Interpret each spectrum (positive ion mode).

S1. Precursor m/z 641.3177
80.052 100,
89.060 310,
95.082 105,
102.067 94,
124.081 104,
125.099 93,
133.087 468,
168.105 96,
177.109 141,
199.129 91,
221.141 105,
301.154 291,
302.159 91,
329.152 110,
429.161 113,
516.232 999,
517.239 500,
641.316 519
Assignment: Low-mass fragments fit 89.060 C4H9O2+. Commonly read as 89.060 (polyethylene glycol unit), though other structures fit. Formula: undetermined. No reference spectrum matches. Retention 267 s.

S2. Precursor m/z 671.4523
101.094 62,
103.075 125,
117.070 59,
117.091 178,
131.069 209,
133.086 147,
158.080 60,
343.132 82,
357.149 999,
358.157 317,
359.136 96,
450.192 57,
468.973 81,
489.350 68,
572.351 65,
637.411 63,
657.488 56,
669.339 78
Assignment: Low-mass fragments fit 117.091 C6H13O2+, 117.070 C9H9+. Formula: undetermined. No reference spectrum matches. Retention 317 s.

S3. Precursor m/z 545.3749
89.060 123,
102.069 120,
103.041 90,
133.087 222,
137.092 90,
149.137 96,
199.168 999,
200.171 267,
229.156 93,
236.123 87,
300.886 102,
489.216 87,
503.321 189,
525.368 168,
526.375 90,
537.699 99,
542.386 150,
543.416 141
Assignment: Neutral losses: HF to 525.368. Low-mass fragments fit 89.060 C4H9O2+. Formula: undetermined. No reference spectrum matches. Retention 339 s.

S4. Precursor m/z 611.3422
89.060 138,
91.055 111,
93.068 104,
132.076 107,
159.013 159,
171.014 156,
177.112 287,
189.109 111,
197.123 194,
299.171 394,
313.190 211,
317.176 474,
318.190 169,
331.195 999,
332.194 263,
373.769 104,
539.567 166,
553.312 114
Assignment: Low-mass fragments fit 91.055 C7H7+, 89.060 C4H9O2+. Formula: undetermined. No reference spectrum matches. Retention 310 s.

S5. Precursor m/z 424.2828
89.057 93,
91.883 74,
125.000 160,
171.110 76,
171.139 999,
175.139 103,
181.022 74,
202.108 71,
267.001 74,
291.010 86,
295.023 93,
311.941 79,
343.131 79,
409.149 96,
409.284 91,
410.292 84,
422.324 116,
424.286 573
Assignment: Low-mass fragments fit 171.139 C10H19O2+. Formula candidates: C20H43NO6P+ (33% of fragment height). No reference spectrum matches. Retention 295 s.

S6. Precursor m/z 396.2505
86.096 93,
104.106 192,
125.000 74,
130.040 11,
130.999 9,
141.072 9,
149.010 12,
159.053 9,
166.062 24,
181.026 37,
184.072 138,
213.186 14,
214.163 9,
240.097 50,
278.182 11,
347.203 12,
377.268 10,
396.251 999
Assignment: Best ion formula, uncertain: C18H39NO6P+. Retention 263 s.
Assigned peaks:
86.096 C5H12N+
104.106 C5H14NO+
125.000 C2H6O4P+
166.062 C5H13NO3P+
181.026 C5H10O5P+
184.072 C5H15NO4P+
396.251 C18H39NO6P+ precursor

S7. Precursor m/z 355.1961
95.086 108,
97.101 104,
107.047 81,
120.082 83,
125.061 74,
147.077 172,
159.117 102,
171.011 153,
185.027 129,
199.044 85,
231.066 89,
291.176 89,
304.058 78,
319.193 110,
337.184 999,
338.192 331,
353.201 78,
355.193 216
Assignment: Neutral losses: H2O to 337.184. Low-mass fragments fit 159.117 C12H15+, 97.101 C7H13+, 95.086 C7H11+. Formula: undetermined. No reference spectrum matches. Retention 278 s.

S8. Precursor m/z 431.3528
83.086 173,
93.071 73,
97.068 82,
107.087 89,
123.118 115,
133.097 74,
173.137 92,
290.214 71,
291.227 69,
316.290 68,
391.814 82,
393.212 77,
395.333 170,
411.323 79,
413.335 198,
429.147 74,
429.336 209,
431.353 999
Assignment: Ion formula C28H47O3+; adduct and structure open. Retention 273 s.

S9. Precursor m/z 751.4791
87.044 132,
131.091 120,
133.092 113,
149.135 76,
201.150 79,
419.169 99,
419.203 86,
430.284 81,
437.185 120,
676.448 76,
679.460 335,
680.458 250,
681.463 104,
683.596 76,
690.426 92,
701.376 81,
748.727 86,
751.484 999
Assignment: Neutral losses: C2H5NO2 to 676.448. Low-mass fragments fit 87.044 C4H7O2+. Formula: undetermined. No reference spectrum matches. Retention 332 s.

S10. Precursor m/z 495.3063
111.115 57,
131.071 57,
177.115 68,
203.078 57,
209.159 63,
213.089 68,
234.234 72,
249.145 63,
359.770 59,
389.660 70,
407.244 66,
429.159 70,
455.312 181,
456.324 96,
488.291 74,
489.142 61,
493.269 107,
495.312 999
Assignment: Formula: undetermined. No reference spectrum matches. Retention 280 s.

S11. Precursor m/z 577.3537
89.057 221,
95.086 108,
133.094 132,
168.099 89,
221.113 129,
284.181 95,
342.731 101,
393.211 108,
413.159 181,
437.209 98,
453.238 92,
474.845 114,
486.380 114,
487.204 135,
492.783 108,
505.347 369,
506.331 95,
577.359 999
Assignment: Low-mass fragments fit 95.086 C7H11+. Formula: undetermined. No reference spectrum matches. Retention 284 s.

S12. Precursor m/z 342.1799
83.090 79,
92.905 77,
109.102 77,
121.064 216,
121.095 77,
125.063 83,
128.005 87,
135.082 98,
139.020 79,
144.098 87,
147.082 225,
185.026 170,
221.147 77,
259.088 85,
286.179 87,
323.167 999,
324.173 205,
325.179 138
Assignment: Low-mass fragments fit 109.102 C8H13+. Formula: undetermined. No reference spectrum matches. Retention 269 s.

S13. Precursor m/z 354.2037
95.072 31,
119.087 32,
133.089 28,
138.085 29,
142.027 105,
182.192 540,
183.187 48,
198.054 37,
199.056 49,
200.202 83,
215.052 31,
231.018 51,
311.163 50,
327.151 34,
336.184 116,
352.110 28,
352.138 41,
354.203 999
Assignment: Best ion formula, uncertain: C15H33NO6P+. Retention 260 s.

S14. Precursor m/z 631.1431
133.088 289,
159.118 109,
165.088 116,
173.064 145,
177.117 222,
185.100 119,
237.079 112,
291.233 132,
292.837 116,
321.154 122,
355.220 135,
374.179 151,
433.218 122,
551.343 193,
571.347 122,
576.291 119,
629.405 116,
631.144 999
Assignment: Ion formula C31H28NaO13+; adduct and structure open. Another ion of the same compound would help confirm this. Some main peaks are unassigned, so the spectrum may be mixed. Retention 340 s.

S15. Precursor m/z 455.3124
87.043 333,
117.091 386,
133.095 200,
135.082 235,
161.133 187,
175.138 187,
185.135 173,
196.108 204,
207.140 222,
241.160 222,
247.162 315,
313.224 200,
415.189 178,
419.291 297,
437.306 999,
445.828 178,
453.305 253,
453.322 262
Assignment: Neutral losses: 2 H2O to 419.291. Low-mass fragments fit 161.133 C12H17+, 117.091 C6H13O2+, 87.043 C4H7O2+. Formula: undetermined. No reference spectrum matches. Retention 282 s.

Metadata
Species: Homo sapiens
MS platform: maXis impact HD
Sample: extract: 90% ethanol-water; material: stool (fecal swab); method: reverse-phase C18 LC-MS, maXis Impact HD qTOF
Data set: American Gut Phase 1 - Metabolomics
